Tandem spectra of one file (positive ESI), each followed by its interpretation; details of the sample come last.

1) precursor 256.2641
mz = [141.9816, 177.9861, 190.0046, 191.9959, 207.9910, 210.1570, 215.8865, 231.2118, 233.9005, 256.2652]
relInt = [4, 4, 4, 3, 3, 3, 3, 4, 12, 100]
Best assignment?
Ion formula probably C16H34NO+. This scan alone may not settle the call. Retention time: 5.1 min.

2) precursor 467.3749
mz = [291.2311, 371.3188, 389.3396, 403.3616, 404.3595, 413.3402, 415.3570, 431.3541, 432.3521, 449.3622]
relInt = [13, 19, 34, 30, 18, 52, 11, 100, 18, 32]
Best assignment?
Ion formula probably C28H51O5+. Estimated probability 0.55. Retention time: 5.1 min.
Peak assignments: 449.3622 C28H49O4+; 431.3541 C28H47O3+; 413.3402 C28H45O2+; 403.3616 C27H47O2+; 389.3396 C26H45O2+; 371.3188 C22H43O4+; 291.2311 C19H31O2+

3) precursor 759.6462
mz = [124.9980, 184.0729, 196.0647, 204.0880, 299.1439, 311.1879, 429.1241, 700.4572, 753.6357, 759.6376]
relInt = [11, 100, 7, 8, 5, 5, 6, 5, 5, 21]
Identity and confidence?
Likely formula C43H87N2O6P ([M+H]+, ion C43H88N2O6P+). This scan alone may not settle the call. Estimated probability 0.82. Retention time: 5.1 min.
Peak assignments: 759.6376 C43H88N2O6P+ (precursor); 184.0729 C5H15NO4P+

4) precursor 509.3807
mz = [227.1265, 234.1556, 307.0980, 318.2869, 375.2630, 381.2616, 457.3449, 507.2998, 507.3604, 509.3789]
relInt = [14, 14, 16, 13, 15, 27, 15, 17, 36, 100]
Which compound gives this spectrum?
Ion formula probably C30H53O6+. This scan alone may not settle the call. Some main peaks are unassigned, so the spectrum may be mixed. Retention time: 5.1 min.

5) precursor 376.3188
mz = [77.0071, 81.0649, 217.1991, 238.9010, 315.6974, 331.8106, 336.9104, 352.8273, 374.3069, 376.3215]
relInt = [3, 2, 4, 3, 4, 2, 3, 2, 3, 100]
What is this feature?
Ion formula probably C24H42NO2+. This scan alone may not settle the call. Retention time: 5.3 min.

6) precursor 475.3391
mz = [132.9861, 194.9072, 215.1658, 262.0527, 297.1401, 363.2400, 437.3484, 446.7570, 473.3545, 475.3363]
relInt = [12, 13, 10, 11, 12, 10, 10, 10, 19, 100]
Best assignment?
Ion formula probably C29H47O5+. This scan alone may not settle the call. Retention time: 5.1 min.

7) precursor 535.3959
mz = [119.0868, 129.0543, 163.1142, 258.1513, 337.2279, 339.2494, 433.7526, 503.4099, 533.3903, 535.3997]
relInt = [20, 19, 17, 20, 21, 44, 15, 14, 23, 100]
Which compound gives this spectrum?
Ion formula probably C32H55O6+. This scan alone may not settle the call. Retention time: 5.3 min.

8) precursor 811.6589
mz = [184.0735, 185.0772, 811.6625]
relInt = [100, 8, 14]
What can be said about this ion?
A weak lead: SM 42:3;O2, C47H91N2O6P, [M+H]+. Estimated probability 0.55. Retention time: 5.2 min.
Peak assignments: 811.6625 C47H92N2O6P+ (precursor); 184.0735 C5H15NO4P+

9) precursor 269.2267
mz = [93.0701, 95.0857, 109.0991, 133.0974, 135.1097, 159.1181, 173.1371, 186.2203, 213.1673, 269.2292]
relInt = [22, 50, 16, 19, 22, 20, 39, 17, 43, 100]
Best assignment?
Ion formula probably C20H29+. Retention time: 5.2 min.

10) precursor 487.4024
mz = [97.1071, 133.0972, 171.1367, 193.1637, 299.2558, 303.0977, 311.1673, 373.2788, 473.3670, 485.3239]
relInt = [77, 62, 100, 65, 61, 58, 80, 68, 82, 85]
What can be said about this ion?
Ion formula probably C28H55O6+. This scan alone may not settle the call. Some main peaks are unassigned, so the spectrum may be mixed. Retention time: 5.2 min.

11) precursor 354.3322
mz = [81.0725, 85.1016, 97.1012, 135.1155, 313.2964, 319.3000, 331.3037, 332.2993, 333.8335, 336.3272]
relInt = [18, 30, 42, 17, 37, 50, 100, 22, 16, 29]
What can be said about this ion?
Fragments with one fitting formula: 97.1012 C7H13+, 85.1016 C6H13+. Formula: undetermined. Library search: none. Retention time: 5.3 min.

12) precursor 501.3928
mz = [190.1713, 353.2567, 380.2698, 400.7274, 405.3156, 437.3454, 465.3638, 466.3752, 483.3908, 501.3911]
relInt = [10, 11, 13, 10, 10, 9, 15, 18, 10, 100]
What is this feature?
Ion formula probably C32H53O4+. This scan alone may not settle the call. Retention time: 5.1 min.

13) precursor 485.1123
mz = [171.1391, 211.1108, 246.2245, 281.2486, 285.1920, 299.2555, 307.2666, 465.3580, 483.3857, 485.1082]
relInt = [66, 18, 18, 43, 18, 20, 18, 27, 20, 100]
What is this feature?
Ion formula probably C23H21F3N2NaO3S+. Another ion of the same compound would help confirm this. Some main peaks are unassigned, so the spectrum may be mixed. Retention time: 5.1 min.

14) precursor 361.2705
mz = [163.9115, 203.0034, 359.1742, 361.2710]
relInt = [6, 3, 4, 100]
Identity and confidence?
Ion formula probably C23H37O3+. Possibly formed in the source. Retention time: 5.2 min.

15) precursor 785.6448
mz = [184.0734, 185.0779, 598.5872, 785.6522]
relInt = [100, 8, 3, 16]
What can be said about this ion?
Likely formula C45H89N2O6P ([M+H]+, ion C45H90N2O6P+). This scan alone may not settle the call. Estimated probability 0.88. Retention time: 5.1 min.
Peak assignments: 785.6522 C45H90N2O6P+ (precursor); 184.0734 C5H15NO4P+

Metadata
Organism or sample type: Homo sapiens
Acquired on: maXis
Preparation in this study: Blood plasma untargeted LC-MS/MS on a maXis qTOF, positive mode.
Time: 240 min after dosing
Treatment: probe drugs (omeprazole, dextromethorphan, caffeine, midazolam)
Method: LC-MS/MS positive mode maXis
Material: blood plasma
Clinical group: after antibiotics
Study: INN - Drug Metabolism Blood
Keywords: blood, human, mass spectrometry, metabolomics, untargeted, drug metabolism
